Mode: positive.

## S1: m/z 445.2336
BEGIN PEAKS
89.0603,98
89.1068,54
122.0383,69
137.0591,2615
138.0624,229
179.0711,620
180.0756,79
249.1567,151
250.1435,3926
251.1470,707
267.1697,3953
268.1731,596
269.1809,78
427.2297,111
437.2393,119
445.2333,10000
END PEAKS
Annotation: Tentatively JBIR-94, COc1cc(CCC(=O)NCCCCNC(=O)CCc2ccc(O)c(OC)c2)ccc1O (C24H32N2O6, [M+H]+). Likely class: Phenols. Confidence 0.67. Observed at 3.1 min.
Annotated peaks: 445.2333 precursor; 267.1697 C14H23N2O3+; 250.1435 C14H20NO3+; 179.0711 C10H11O3+; 137.0591 C8H9O2+
Structure candidates for C24H32N2O6 [M+H]+, most likely first: JBIR-94, COc1cc(CCC(=O)NCCCCNC(=O)CCc2ccc(O)c(OC)c2)ccc1O, p=0.67; other, p=0.33

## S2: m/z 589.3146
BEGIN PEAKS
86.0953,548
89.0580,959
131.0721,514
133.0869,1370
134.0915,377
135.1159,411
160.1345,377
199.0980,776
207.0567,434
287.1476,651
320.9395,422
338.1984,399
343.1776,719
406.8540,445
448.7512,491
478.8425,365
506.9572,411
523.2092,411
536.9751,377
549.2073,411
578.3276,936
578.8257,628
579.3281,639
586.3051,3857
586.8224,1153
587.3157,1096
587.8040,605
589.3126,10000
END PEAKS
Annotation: Small ions: 160.1345 C8H18NO2+, 86.0953 C5H12N+. Formula: undetermined. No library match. Observed at 3.2 min.

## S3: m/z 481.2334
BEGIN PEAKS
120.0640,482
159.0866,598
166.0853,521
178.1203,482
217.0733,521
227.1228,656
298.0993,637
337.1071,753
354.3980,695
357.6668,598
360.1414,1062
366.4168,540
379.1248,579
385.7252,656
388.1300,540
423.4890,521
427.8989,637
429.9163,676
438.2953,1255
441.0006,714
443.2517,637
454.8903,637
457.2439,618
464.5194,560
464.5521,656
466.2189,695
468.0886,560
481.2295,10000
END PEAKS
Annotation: Ion formula probably C25H34N2NaO6+. Another ion of the same compound would help confirm this. Observed at 3.3 min.

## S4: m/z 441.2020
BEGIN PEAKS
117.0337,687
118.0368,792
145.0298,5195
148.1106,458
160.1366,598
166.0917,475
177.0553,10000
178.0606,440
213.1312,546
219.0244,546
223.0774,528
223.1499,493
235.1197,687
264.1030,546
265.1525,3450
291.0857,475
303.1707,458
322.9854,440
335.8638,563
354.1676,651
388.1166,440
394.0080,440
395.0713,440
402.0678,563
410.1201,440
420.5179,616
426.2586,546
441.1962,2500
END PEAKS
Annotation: Tentatively Diferuloyl putrescine, COc1cc(C=CC(=O)NCCCCNC(=O)C=Cc2ccc(O)c(OC)c2)ccc1O (C24H28N2O6, [M+H]+). Likely class: Cinnamic acids and derivatives. Confidence 0.55. Observed at 3.4 min.
Annotated peaks: 354.1676 C21H24NO4+ loss of C3H5NO2; 303.1707 C17H23N2O3+; 291.0857 C15H15O6+; 264.1030 C17H14NO2+; 223.1499 C17H19+; 177.0553 C10H9O3+; 117.0337 C8H5O+
Structure candidates for C24H28N2O6 [M+H]+, most likely first: Diferuloyl putrescine, COc1cc(C=CC(=O)NCCCCNC(=O)C=Cc2ccc(O)c(OC)c2)ccc1O, p=0.55; COc1cc(C=CC(=O)N(CCCCN)C(=O)C=Cc2ccc(O)c(OC)c2)ccc1O, p=0.17; other, p=0.28

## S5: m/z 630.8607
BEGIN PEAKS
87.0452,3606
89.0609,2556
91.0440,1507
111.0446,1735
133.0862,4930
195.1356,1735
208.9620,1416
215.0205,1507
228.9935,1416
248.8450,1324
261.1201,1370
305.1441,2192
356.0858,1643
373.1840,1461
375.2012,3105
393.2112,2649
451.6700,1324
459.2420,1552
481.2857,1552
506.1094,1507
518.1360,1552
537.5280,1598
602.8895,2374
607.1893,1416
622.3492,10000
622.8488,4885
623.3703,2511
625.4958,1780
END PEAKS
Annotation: Small ions: 89.0609 C4H9O2+, 87.0452 C4H7O2+. Often a marker: 89.0609 (polyethylene glycol unit); isomers are possible. Formula: undetermined. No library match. Observed at 3.3 min.

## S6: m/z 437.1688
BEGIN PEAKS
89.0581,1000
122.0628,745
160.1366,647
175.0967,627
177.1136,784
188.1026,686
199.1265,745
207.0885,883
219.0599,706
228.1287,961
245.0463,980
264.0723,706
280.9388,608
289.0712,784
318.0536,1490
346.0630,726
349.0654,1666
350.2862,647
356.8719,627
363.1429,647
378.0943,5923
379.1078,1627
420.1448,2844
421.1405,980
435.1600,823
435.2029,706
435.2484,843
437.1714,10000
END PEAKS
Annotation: Ion formula probably C24H25N2O6+. This scan alone may not settle the call. Observed at 3.2 min.

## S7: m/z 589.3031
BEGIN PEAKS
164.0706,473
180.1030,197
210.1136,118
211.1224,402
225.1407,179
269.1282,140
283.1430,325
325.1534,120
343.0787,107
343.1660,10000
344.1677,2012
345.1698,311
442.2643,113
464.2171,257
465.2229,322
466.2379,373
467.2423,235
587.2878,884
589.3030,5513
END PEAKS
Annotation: Tentatively C=CC1=C(C)C(CC2=NC(=Cc3[nH]c(CC4NC(=O)C(C)=C4CC)c(C)c3CCC(=O)O)C(CCC(=O)O)=C2C)NC1=O (C33H40N4O6, [M+H]+). Likely class: Tetrapyrroles and derivatives. Confidence 0.59. Observed at 3.6 min.
Annotated peaks: 589.3030 precursor; 343.1660 C19H23N2O4+; 211.1224 C14H15N2+; 164.0706 C9H10NO2+
Structure candidates for C33H40N4O6 [M+H]+, most likely first: C=CC1=C(C)C(CC2=NC(=Cc3[nH]c(CC4NC(=O)C(C)=C4CC)c(C)c3CCC(=O)O)C(CCC(=O)O)=C2C)NC1=O, p=0.59; other, p=0.41

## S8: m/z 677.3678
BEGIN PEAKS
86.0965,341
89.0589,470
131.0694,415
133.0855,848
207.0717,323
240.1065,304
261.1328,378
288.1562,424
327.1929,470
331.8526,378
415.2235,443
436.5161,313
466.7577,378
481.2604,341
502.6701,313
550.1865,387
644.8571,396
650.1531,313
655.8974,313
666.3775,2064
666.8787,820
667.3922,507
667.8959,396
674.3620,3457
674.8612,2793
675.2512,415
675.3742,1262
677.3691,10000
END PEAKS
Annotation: Small ions: 89.0589 C4H9O2+, 86.0965 C5H12N+. Formula: undetermined. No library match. Observed at 3.3 min.

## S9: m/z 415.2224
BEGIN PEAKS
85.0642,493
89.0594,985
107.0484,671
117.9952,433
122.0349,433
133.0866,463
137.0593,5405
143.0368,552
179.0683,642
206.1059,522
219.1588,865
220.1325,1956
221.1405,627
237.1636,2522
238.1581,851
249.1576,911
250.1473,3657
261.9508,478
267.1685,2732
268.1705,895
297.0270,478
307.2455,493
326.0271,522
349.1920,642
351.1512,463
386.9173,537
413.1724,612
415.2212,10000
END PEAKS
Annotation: Ion C23H31N2O5+, likely [M+H]+ of C23H30N2O5; structure open. Likely class: Phenols. This scan alone may not settle the call. Confidence 0.93. Observed at 3.1 min.
Annotated peaks: 415.2212 precursor; 349.1920 C22H25N2O2+ loss of CH6O3; 267.1685 C14H23N2O3+; 238.1581 C17H20N+; 237.1636 C18H21+; 220.1325 C13H18NO2+; 219.1588 C11H23O4+; 137.0593 C8H9O2+; 107.0484 C7H7O+; 85.0642 C5H9O+
Structure candidates for C23H30N2O5 [M+H]+, most likely first: COc1cc(CCC(=O)NCCCCNC(=O)CCc2ccc(O)cc2)ccc1O (in silico), p=0.18; other, p=0.82

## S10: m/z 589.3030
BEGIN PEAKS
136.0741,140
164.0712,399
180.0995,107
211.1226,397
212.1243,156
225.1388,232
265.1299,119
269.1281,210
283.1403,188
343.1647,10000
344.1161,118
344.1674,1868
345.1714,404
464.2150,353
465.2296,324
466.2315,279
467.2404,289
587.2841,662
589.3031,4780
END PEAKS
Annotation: Tentatively C=CC1=C(C)C(CC2=NC(=Cc3[nH]c(CC4NC(=O)C(C)=C4CC)c(C)c3CCC(=O)O)C(CCC(=O)O)=C2C)NC1=O (C33H40N4O6, [M+H]+). Likely class: Tetrapyrroles and derivatives. Confidence 0.59. Observed at 3.6 min.
Annotated peaks: 589.3031 precursor; 343.1647 C19H23N2O4+
Structure candidates for C33H40N4O6 [M+H]+, most likely first: C=CC1=C(C)C(CC2=NC(=Cc3[nH]c(CC4NC(=O)C(C)=C4CC)c(C)c3CCC(=O)O)C(CCC(=O)O)=C2C)NC1=O, p=0.59; other, p=0.41

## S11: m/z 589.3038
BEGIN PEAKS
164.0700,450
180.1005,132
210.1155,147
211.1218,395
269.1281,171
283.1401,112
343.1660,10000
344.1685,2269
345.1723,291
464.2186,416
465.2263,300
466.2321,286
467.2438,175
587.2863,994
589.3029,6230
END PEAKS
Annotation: Tentatively C=CC1=C(C)C(CC2=NC(=Cc3[nH]c(CC4NC(=O)C(C)=C4CC)c(C)c3CCC(=O)O)C(CCC(=O)O)=C2C)NC1=O (C33H40N4O6, [M+H]+). Likely class: Tetrapyrroles and derivatives. Confidence 0.59. Observed at 3.7 min.
Annotated peaks: 589.3029 precursor; 343.1660 C19H23N2O4+; 164.0700 C9H10NO2+
Structure candidates for C33H40N4O6 [M+H]+, most likely first: C=CC1=C(C)C(CC2=NC(=Cc3[nH]c(CC4NC(=O)C(C)=C4CC)c(C)c3CCC(=O)O)C(CCC(=O)O)=C2C)NC1=O, p=0.59; other, p=0.41

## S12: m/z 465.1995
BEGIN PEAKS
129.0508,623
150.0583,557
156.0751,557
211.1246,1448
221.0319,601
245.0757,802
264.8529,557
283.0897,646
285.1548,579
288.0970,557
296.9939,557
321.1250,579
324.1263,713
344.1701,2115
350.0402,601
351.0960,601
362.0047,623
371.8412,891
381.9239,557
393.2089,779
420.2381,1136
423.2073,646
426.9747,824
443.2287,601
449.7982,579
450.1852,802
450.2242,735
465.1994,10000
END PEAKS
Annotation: Ion formula C24H30N2NaO6+; adduct and structure open. Another ion of the same compound would help confirm this. Observed at 3.3 min.

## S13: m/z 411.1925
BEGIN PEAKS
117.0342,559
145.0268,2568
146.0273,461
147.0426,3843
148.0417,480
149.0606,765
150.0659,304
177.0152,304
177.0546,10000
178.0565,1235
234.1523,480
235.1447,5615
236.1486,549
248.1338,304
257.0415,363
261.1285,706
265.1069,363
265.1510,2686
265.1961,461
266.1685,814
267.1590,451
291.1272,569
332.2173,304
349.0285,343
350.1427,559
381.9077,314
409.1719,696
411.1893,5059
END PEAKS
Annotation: Tentatively COc1cc(C=CC(=O)NCCCCNC(=O)C=Cc2ccc(O)cc2)ccc1O (C23H26N2O5, [M+H]+). Likely class: Cinnamic acids and derivatives. Confidence 0.70. Observed at 3.4 min.
Annotated peaks: 411.1893 precursor; 267.1590 C15H23O4+; 265.1961 C20H25+; 261.1285 C19H17O+; 235.1447 C13H19N2O2+; 177.0546 C10H9O3+; 149.0606 C9H9O2+; 117.0342 C8H5O+
Structure candidates for C23H26N2O5 [M+H]+, most likely first: COc1cc(C=CC(=O)NCCCCNC(=O)C=Cc2ccc(O)cc2)ccc1O, p=0.70; Coumaroyl feruloylputrescine, COc1cc(C=CC(=O)N(CCCCN)C(=O)C=Cc2ccc(O)cc2)ccc1O, p=0.04; other, p=0.26

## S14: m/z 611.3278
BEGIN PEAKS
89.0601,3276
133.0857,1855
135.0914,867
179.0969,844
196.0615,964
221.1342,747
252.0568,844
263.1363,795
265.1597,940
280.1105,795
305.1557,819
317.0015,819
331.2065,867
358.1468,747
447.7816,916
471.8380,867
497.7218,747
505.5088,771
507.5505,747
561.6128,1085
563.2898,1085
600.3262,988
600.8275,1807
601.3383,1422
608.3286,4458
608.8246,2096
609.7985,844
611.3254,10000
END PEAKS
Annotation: Small ions: 135.0914 C8H11N2+, 89.0601 C4H9O2+. Often a marker: 89.0601 (polyethylene glycol unit); isomers are possible. Formula: undetermined. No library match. Observed at 3.2 min.

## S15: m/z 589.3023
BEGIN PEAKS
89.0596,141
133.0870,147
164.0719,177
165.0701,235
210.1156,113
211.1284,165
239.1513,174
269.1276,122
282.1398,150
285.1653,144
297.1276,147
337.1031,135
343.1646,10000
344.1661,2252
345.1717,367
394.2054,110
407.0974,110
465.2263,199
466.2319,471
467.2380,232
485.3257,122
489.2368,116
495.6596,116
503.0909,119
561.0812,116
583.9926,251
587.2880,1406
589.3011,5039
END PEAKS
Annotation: Tentatively C=CC1=C(C)C(CC2=NC(=Cc3[nH]c(CC4NC(=O)C(C)=C4CC)c(C)c3CCC(=O)O)C(CCC(=O)O)=C2C)NC1=O (C33H40N4O6, [M+H]+). Likely class: Tetrapyrroles and derivatives. Confidence 0.58. Observed at 3.6 min.
Annotated peaks: 589.3011 precursor; 466.2319 C26H32N3O5+; 343.1646 C19H23N2O4+
Structure candidates for C33H40N4O6 [M+H]+, most likely first: C=CC1=C(C)C(CC2=NC(=Cc3[nH]c(CC4NC(=O)C(C)=C4CC)c(C)c3CCC(=O)O)C(CCC(=O)O)=C2C)NC1=O, p=0.58; other, p=0.42

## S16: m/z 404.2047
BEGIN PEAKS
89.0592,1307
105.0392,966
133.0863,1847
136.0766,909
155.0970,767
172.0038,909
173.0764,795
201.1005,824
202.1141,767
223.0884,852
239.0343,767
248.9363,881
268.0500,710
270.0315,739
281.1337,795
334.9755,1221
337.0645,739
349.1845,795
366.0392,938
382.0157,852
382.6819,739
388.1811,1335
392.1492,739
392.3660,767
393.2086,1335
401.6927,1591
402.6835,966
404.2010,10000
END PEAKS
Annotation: Ion formula probably C20H31NNaO6+. Another ion of the same compound would help confirm this. Observed at 3.0 min.

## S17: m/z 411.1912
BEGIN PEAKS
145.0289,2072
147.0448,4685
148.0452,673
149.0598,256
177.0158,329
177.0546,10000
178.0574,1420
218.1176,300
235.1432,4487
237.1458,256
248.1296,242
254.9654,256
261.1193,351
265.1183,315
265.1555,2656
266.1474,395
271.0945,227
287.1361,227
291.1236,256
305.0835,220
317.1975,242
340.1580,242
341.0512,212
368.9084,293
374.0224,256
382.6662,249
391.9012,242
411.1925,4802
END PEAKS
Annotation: Tentatively COc1cc(C=CC(=O)NCCCCNC(=O)C=Cc2ccc(O)cc2)ccc1O (C23H26N2O5, [M+H]+). Likely class: Cinnamic acids and derivatives. Confidence 0.69. Observed at 3.4 min.
Annotated peaks: 411.1925 precursor; 265.1555 C14H21N2O3+; 235.1432 C13H19N2O2+; 177.0546 C10H9O3+; 147.0448 C9H7O2+; 145.0289 C9H5O2+
Structure candidates for C23H26N2O5 [M+H]+, most likely first: COc1cc(C=CC(=O)NCCCCNC(=O)C=Cc2ccc(O)cc2)ccc1O, p=0.69; Coumaroyl feruloylputrescine, COc1cc(C=CC(=O)N(CCCCN)C(=O)C=Cc2ccc(O)cc2)ccc1O, p=0.04; other, p=0.27

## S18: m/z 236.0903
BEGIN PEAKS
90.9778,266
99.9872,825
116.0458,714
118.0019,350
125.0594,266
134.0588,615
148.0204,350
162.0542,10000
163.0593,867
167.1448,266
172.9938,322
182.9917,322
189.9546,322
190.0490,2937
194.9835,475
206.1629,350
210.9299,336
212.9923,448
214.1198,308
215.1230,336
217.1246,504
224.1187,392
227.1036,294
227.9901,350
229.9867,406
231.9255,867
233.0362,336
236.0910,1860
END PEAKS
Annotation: Ion C12H14NO4+, likely [M+H]+ of C12H13NO4; structure open. This scan alone may not settle the call. Confidence 0.84. Observed at 2.9 min.
Annotated peaks: 236.0910 precursor; 190.0490 C10H8NO3+ loss of C2H6O; 162.0542 C9H8NO2+ loss of C3H6O2; 134.0588 C8H8NO+

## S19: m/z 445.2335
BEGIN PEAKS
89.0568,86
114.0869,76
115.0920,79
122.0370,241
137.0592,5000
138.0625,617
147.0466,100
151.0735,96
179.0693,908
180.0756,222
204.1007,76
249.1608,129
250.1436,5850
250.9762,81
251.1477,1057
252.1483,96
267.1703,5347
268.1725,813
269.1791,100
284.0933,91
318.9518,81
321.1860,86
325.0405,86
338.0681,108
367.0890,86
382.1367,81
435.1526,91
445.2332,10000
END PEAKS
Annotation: Tentatively JBIR-94, COc1cc(CCC(=O)NCCCCNC(=O)CCc2ccc(O)c(OC)c2)ccc1O (C24H32N2O6, [M+H]+). Likely class: Phenols. Confidence 0.67. Observed at 3.1 min.
Annotated peaks: 445.2332 precursor; 267.1703 C14H23N2O3+; 250.1436 C14H20NO3+; 179.0693 C10H11O3+; 137.0592 C8H9O2+
Structure candidates for C24H32N2O6 [M+H]+, most likely first: JBIR-94, COc1cc(CCC(=O)NCCCCNC(=O)CCc2ccc(O)c(OC)c2)ccc1O, p=0.67; other, p=0.33

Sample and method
Species: Homo sapiens
Instrument: impact
Sample metadata: extract: ethanol-water (9:1); time: day 24; method: C18 reverse phase, ESI positive, Maxis Impact HD; material: feces; clinical group: healthy
Study: Malawi Legume Study
MassIVE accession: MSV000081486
